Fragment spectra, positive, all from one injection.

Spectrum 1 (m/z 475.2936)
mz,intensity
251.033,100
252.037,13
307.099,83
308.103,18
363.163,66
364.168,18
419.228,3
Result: Tentative composition C26H35N8O+. Another ion of the same compound would help confirm this. Much of the strong signal is not assigned to this ion. It comes off at 341 s.

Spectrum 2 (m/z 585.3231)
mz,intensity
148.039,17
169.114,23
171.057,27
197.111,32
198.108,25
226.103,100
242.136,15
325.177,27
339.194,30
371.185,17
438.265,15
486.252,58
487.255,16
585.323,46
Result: No annotation. It comes off at 149 s.

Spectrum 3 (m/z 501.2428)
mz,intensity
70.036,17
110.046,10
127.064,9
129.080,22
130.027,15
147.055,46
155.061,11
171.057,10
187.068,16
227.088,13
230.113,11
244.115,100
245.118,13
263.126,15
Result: Small ions: 155.061 C10H7N2+. It comes off at 146 s.

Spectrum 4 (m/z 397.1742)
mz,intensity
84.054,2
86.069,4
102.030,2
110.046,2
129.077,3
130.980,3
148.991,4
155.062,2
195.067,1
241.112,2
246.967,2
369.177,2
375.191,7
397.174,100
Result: Tentative composition C20H26N2NaO5+. This scan alone may not settle the call. It comes off at 274 s.

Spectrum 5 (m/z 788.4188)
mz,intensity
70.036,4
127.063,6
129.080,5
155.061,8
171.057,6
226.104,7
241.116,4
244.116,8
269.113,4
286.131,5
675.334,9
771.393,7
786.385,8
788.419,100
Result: Losses from the precursor: NH3 to 771.393. It comes off at 153 s.

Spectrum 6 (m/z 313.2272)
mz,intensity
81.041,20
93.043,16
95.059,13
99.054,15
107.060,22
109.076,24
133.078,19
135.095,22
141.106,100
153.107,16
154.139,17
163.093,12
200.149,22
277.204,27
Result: Losses from the precursor: 2 H2O to 277.204. Small ions: 109.076 C6H9N2+. It comes off at 243 s.

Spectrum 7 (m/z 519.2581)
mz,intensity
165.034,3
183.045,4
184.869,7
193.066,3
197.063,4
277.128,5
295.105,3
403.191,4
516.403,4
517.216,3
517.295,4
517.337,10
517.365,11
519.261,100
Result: Tentative composition C27H34F3N4O3+. This scan alone may not settle the call. It comes off at 448 s.

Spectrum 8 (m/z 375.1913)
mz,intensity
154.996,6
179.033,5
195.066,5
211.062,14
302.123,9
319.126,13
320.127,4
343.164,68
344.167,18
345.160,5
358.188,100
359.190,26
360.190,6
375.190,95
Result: Losses from the precursor: CH4O to 343.164. Tentative composition C20H27N2O5+. Another ion of the same compound would help confirm this. Confidence 0.53. It comes off at 278 s.

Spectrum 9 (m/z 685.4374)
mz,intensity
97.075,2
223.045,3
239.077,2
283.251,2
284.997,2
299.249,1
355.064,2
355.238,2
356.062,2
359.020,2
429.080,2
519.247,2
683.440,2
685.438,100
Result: Composition C42H63NaO4P+; not identified further. Another ion of the same compound would help confirm this. It comes off at 414 s.

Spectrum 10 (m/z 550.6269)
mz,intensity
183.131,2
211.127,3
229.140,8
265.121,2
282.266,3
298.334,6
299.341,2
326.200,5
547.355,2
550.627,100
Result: Reads as inorganic or metal-containing ion. This scan alone may not settle the call. Confidence 0.78. It comes off at 419 s.

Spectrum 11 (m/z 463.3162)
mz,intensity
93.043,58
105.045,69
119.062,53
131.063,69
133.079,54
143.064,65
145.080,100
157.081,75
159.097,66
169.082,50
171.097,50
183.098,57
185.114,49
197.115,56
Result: Small ions: 105.045 C6H5N2+. It comes off at 287 s.

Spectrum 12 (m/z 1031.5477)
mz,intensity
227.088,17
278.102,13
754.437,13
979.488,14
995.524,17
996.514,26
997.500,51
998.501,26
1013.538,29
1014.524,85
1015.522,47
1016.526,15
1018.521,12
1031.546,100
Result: Losses from the precursor: H2O to 1013.538, 2 H2O to 995.524. It comes off at 247 s.

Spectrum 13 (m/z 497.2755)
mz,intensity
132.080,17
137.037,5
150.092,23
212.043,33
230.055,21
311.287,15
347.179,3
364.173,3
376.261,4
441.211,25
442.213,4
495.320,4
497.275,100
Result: Losses from the precursor: C4H8 to 441.211. Tentative composition C26H34N8NaO+. This scan alone may not settle the call. Confidence 0.78. It comes off at 342 s.

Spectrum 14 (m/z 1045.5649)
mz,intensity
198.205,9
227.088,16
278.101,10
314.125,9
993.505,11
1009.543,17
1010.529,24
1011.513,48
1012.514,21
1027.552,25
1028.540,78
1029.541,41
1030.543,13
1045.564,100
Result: Losses from the precursor: H2O to 1027.552, 2 H2O to 1009.543. It comes off at 255 s.

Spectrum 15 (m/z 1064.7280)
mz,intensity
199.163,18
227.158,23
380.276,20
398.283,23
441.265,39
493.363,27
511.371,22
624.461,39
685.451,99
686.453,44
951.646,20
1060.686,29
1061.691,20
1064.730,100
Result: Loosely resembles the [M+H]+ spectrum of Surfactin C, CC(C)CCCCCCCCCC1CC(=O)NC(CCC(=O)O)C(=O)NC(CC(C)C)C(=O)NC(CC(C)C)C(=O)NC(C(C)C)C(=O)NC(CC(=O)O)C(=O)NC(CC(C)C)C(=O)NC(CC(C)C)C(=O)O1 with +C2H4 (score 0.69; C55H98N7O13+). It comes off at 395 s.

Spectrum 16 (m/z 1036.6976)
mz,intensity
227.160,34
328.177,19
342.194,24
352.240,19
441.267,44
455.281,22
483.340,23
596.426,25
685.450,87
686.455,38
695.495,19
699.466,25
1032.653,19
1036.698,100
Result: No annotation. It comes off at 371 s.

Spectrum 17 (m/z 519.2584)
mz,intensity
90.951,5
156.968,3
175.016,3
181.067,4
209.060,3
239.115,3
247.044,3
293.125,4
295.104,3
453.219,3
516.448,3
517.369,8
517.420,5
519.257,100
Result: Tentative composition C27H34F3N4O3+. This scan alone may not settle the call. It comes off at 487 s.

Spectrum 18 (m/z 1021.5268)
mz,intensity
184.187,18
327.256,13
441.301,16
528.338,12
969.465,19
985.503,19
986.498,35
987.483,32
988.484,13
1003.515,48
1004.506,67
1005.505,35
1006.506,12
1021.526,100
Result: Losses from the precursor: H2O to 1003.515, 2 H2O to 985.503. It comes off at 240 s.

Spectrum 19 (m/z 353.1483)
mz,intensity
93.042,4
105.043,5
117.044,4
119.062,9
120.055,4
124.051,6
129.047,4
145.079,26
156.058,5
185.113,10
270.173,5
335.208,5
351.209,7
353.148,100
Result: Tentative composition C18H22N2NaO4+. This scan alone may not settle the call. It comes off at 252 s.

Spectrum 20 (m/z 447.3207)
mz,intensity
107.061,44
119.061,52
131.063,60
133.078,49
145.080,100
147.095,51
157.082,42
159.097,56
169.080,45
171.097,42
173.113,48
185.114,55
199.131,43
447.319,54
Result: Small ions: 107.061 C6H7N2+. It comes off at 321 s.

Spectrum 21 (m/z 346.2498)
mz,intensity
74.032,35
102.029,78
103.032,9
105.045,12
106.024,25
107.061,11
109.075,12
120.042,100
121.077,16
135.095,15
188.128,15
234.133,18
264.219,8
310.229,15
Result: Losses from the precursor: 2 H2O to 310.229. Small ions: 121.077 C7H9N2+, 105.045 C6H5N2+. It comes off at 238 s.

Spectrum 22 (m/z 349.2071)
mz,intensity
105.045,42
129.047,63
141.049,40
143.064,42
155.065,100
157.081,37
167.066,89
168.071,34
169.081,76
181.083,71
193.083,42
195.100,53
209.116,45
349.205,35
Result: Small ions: 105.045 C6H5N2+. It comes off at 257 s.

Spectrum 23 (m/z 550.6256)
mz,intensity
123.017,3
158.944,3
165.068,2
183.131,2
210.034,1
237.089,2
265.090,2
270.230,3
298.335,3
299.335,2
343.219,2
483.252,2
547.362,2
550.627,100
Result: Reads as inorganic or metal-containing ion. This scan alone may not settle the call. Confidence 0.57. It comes off at 473 s.

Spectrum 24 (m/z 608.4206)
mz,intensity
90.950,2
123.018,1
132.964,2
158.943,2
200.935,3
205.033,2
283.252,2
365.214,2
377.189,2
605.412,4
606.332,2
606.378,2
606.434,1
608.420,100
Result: Tentative composition C31H64NO6P2+. This scan alone may not settle the call. It comes off at 474 s.

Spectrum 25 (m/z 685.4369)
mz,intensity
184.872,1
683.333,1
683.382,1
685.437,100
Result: Tentative composition C37H67O7P2+. This scan alone may not settle the call. It comes off at 436 s.

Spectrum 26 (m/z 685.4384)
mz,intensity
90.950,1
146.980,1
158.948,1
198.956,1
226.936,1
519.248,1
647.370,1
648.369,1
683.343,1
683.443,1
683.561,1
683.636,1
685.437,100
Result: Tentative composition C42H63NaO4P+. Another ion of the same compound would help confirm this. It comes off at 471 s.

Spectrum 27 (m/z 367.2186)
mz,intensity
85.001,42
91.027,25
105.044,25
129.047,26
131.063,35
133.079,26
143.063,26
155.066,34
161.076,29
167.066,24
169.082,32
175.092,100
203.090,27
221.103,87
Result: Small ions: 105.044 C6H5N2+. It comes off at 254 s.

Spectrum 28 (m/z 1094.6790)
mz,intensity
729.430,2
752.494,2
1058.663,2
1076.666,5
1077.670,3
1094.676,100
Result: Losses from the precursor: H2O to 1076.666. Tentative composition C58H92N7O13+. This scan alone may not settle the call. Confidence 0.69. It comes off at 388 s.
Chance of each structure for C58H91N7O13 [M+H]+: 11% CNCC(CC(c1c[nH]cn1)C1NC(=O)C2(CCCC2)C1CC1C(O)C(OC2OCC(O)C(O)C2O)C(C)(CO)C2CCC3(C)C(CC=C4C5CC(C)(CO)CCC5(C(=O)O)C(CO)C(Cc5cnc[nH]5)C43C)C12C)C(N)O; 89% not listed

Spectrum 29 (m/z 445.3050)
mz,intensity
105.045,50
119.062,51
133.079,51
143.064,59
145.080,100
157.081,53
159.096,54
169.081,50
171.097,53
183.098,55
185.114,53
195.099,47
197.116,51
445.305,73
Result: Small ions: 105.045 C6H5N2+. It comes off at 277 s.

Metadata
Species: Staphylococcus sp.
Acquired on: impact HD
Study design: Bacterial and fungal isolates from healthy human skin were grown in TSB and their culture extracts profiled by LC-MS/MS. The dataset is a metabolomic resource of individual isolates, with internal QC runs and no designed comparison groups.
This injection: extract: SPE HLB, 100% MeOH elution; medium: TSB; material: culture extract of skin isolate; setting: human skin isolate
Title: Human Skin Microbiome Isolates
Repository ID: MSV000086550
